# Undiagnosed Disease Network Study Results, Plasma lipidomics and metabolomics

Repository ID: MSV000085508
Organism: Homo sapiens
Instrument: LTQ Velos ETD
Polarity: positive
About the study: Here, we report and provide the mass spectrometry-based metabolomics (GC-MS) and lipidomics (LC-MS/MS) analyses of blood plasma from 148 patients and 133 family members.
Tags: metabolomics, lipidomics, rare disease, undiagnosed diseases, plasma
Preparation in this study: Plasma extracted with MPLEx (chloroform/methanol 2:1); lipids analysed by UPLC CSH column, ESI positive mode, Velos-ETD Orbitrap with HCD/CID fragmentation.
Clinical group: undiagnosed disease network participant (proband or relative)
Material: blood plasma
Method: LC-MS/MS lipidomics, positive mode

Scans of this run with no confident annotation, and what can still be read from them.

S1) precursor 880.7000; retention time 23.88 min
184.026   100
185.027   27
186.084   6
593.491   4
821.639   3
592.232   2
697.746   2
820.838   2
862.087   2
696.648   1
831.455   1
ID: Ion formula probably C52H97NO7P+. The selected precursor is its M+2 isotope peak.

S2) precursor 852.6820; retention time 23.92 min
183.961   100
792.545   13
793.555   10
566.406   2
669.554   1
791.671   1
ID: The ion is C50H95NO7P+. A better scan would help confirm this. Some main peaks are unassigned, so the spectrum may be mixed.

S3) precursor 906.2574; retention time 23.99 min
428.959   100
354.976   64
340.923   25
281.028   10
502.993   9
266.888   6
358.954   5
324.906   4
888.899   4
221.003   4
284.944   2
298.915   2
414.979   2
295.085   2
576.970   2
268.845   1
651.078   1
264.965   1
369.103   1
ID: Likely siloxane background ion. A better scan would help confirm this.

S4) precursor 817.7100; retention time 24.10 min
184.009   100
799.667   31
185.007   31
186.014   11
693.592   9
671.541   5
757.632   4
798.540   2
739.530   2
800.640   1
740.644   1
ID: Ion formula probably C47H98N2O6P+. A better scan would help confirm this. Some main peaks are unassigned, so the spectrum may be mixed.

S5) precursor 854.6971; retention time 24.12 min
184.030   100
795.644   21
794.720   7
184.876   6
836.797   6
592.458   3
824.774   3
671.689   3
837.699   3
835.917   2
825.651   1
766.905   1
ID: C50H97NO7P+; most likely C50H96NO7P as [M+H]+. No structure assigned. A better scan would help confirm this.

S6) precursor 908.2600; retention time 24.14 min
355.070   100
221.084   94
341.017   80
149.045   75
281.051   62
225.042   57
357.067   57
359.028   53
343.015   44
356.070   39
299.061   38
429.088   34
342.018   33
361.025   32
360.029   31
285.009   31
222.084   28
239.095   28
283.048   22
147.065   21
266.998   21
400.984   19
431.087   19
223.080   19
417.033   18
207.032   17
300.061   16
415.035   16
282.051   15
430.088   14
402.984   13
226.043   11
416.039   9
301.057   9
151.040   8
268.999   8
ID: Small ions: 149.045 C5H9O5+, 147.065 C6H11O4+.

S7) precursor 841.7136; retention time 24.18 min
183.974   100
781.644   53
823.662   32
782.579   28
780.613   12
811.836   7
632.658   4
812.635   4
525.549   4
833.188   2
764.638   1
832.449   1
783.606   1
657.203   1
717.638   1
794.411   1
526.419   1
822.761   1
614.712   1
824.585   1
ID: Ion formula probably C49H98N2O6P+. A better scan would help confirm this.

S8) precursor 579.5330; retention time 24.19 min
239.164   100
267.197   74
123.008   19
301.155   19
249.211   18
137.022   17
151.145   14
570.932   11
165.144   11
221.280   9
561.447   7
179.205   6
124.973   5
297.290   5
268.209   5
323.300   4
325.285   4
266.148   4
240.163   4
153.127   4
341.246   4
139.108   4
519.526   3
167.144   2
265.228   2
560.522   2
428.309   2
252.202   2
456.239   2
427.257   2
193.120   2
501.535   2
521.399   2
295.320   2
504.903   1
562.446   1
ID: Ion formula probably C37H71O4+.
